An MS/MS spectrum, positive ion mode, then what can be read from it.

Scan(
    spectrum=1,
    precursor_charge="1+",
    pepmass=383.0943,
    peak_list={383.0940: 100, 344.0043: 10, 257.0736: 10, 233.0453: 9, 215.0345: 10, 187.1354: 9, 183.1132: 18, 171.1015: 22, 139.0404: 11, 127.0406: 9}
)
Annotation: Tentative composition C15H20NaO10+. This ion alone may not settle the call. tR 98 s.

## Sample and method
Source given for the study: environmental samples
Instrument: Q-Exactive
Preparation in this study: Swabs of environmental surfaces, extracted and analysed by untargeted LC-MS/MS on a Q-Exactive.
Material: environmental swab
Setting: human habitat
Data set: MS Human Habitat Group 2
Keywords: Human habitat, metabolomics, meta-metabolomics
